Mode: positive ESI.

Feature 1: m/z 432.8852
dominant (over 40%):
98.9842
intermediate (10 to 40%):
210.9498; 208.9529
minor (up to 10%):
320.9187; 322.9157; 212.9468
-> Reads as inorganic or metal-containing ion. Estimated probability 0.80. Retention time: 1062 s.

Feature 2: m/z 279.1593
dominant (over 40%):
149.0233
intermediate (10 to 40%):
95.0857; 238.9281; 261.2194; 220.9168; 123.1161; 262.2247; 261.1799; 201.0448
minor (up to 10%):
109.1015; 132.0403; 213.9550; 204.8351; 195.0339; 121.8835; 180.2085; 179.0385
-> C16H23O4+; most likely C16H22O4 as [M+H]+. No structure assigned. Class: Benzene and substituted derivatives. This scan alone may not settle the call. Estimated probability 0.79. Retention time: 1071 s.
Peak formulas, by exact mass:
- m/z 95.0857 C7H11+
- m/z 109.1015 C8H13+
- m/z 123.1161 C9H15+
- m/z 149.0233 C8H5O3+
Possible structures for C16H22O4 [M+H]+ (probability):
- Dibutyl phthalate, CCCCOC(=O)c1ccccc1C(=O)OCCCC: 0.08
- Diisobutyl phthalate, CC(C)COC(=O)c1ccccc1C(=O)OCC(C)C: 0.03
- Octyl hydrogen phthalate, CCCCCCCCOC(=O)c1ccccc1C(=O)O: 0.03
- something else: 0.86

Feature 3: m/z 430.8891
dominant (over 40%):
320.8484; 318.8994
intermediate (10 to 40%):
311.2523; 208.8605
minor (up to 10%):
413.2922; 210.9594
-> Reads as inorganic or metal-containing ion. This scan alone may not settle the call. Estimated probability 0.78. Retention time: 1097 s.

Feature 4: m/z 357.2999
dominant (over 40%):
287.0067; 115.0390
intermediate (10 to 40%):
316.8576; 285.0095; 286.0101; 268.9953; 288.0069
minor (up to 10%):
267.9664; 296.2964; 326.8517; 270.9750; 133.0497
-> Best ion formula, uncertain: C21H41O4+. This scan alone may not settle the call. Retention time: 1101 s.

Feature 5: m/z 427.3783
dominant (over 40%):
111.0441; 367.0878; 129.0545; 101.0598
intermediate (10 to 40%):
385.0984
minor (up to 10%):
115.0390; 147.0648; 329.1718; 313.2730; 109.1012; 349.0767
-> C26H51O4+; most likely C26H50O4 as [M+H]+. No structure assigned. Class: Fatty Acyls. Estimated probability 0.93. Retention time: 1102 s.
Peak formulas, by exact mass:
- m/z 101.0598 C5H9O2+
- m/z 109.1012 C8H13+
- m/z 111.0441 C6H7O2+
- m/z 115.0390 C5H7O3+
- m/z 129.0545 C6H9O3+
- m/z 147.0648 C6H11O4+
- m/z 313.2730 C19H37O3+
Possible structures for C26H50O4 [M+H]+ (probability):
- bis(8-methylnonyl) hexanedioate, CC(C)CCCCCCCOC(=O)CCCCC(=O)OCCCCCCCC(C)C: 0.21
- didecyl hexanedioate, CCCCCCCCCCOC(=O)CCCCC(=O)OCCCCCCCCCC: 0.08
- bis(5-methyl-2-propan-2-ylhexyl) hexanedioate, CC(C)CCC(COC(=O)CCCCC(=O)OCC(CCC(C)C)C(C)C)C(C)C: 0.03
- something else: 0.68

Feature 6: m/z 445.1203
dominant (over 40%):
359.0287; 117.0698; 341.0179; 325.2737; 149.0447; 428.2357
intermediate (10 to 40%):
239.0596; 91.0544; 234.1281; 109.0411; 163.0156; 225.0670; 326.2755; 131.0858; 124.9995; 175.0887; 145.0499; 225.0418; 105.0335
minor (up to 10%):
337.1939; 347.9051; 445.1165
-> By mass alone: 131.0858 C10H11+, 117.0698 C9H9+, 91.0544 C7H7+. Retention time: 1106 s.

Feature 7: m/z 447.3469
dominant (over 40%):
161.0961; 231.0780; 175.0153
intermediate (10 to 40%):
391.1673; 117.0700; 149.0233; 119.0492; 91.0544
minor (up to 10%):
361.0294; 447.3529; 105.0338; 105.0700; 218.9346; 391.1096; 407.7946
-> By mass alone: 117.0700 C9H9+, 105.0700 C8H9+, 91.0544 C7H7+. Retention time: 1111 s.

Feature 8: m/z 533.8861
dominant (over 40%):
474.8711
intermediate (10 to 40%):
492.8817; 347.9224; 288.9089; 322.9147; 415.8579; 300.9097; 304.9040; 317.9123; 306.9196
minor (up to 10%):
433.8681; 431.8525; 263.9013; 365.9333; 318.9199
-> Reads as inorganic or metal-containing ion. Estimated probability 0.80. Retention time: 1119 s.

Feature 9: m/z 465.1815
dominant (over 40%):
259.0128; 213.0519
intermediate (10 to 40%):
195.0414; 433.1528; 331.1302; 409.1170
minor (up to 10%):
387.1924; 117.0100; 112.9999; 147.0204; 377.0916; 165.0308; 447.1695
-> Best ion formula, uncertain: C20H35O8P2+. Estimated probability 0.61. Retention time: 1120 s.
Peak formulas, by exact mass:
- m/z 112.9999 CH6O4P+
- m/z 147.0204 C5H8O3P+
- m/z 165.0308 C5H10O4P+
- m/z 195.0414 C6H12O5P+
- m/z 259.0128 C6H13O7P2+
- m/z 377.0916 C15H23O7P2+
- m/z 409.1170 C16H27O8P2+
- m/z 433.1528 C19H31O7P2+
- m/z 447.1695 C20H33O7P2+

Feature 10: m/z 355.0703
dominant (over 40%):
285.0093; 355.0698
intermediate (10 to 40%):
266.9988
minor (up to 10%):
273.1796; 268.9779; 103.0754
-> Reads as siloxane background ion. Estimated probability 0.95. Retention time: 1128 s.

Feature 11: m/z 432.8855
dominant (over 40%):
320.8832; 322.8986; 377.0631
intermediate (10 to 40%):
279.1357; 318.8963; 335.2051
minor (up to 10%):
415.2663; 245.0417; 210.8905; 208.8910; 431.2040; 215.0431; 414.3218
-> Reads as inorganic or metal-containing ion. This scan alone may not settle the call. Estimated probability 0.78. Retention time: 1131 s.

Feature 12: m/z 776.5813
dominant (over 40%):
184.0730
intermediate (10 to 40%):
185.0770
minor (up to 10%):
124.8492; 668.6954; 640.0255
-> Best ion formula, uncertain: C42H83NO9P+. Class: Glycerophospholipids. Estimated probability 0.74. Retention time: 1136 s.
Peak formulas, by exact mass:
- m/z 184.0730 C5H15NO4P+

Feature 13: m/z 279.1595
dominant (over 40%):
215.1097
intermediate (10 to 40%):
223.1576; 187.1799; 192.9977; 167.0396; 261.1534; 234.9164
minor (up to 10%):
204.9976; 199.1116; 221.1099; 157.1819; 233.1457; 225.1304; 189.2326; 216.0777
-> The ion is C16H23O4+. This scan alone may not settle the call. Much of the strong signal is not assigned to this ion. Retention time: 1142 s.

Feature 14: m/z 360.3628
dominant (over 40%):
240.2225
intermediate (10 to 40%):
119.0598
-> Best ion formula, uncertain: C25H46N+. Retention time: 1153 s.

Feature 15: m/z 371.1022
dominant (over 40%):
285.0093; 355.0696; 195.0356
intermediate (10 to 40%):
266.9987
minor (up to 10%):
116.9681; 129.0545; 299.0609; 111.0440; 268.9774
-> Reads as siloxane background ion. Estimated probability 0.95. Retention time: 1157 s.

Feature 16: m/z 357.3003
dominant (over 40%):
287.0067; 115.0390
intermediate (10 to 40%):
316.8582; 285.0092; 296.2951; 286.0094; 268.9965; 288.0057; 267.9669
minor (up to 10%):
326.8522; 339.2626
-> Best ion formula, uncertain: C21H41O4+. This scan alone may not settle the call. Retention time: 1166 s.

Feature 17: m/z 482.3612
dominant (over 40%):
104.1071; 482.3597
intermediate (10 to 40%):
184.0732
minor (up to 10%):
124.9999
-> Probably LPC O-16:0, C24H52NO6P, as [M+H]+. Estimated probability 0.83. Retention time: 1175 s.
Peak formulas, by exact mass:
- m/z 104.1071 C5H14NO+
- m/z 124.9999 C2H6O4P+
- m/z 184.0732 C5H15NO4P+
- m/z 482.3597 precursor

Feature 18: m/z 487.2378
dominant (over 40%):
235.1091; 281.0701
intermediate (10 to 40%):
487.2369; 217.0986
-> Ranked ion formulas (unconfirmed): C24H41O6P2+ (100% of fragment height). The first would be C24H40O6P2 as [M+H]+. If C24H41O6P2+: assigned ions: 281.0701 C10H19O5P2+, 217.0986 C10H18O3P+. Retention time: 1176 s.

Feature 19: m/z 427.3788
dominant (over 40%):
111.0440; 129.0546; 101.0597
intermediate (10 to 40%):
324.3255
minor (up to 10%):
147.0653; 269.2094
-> C26H51O4+; most likely C26H50O4 as [M+H]+. No structure assigned. Class: Fatty Acyls. Estimated probability 0.98. Retention time: 1180 s.
Peak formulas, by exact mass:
- m/z 101.0597 C5H9O2+
- m/z 111.0440 C6H7O2+
- m/z 129.0546 C6H9O3+
- m/z 147.0653 C6H11O4+
Possible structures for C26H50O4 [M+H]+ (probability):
- bis(8-methylnonyl) hexanedioate, CC(C)CCCCCCCOC(=O)CCCCC(=O)OCCCCCCCC(C)C: 0.21
- didecyl hexanedioate, CCCCCCCCCCOC(=O)CCCCC(=O)OCCCCCCCCCC: 0.08
- bis(5-methyl-2-propan-2-ylhexyl) hexanedioate, CC(C)CCC(COC(=O)CCCCC(=O)OCC(CCC(C)C)C(C)C)C(C)C: 0.03
- something else: 0.68

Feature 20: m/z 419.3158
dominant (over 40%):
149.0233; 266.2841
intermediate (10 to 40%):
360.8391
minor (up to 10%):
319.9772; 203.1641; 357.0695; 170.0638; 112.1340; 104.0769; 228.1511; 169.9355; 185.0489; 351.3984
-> Best ion formula, uncertain: C26H43O4+. Class: Benzene and substituted derivatives. Estimated probability 0.74. Retention time: 1184 s.
Peak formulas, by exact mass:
- m/z 149.0233 C8H5O3+
- m/z 203.1641 C11H23O3+

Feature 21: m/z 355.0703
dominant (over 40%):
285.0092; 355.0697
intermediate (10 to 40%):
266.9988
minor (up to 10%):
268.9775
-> Reads as siloxane background ion. Estimated probability 0.95. Retention time: 1195 s.

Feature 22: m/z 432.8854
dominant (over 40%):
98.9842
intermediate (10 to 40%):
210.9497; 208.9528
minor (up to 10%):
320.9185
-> Reads as inorganic or metal-containing ion. Estimated probability 0.80. Retention time: 1198 s.

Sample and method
Source: Homo sapiens
MS platform: LTQ Orbitrap Velos
Preparation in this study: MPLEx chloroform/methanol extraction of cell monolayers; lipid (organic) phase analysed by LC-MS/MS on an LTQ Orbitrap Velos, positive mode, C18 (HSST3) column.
Treatment: mock infection
Time: 0 h
Material: cultured lung cells, lipid extract
Strain: Calu-3
Method: lipidomics LC-MS/MS, positive mode, C18 column, LTQ Orbitrap Velos
Extract: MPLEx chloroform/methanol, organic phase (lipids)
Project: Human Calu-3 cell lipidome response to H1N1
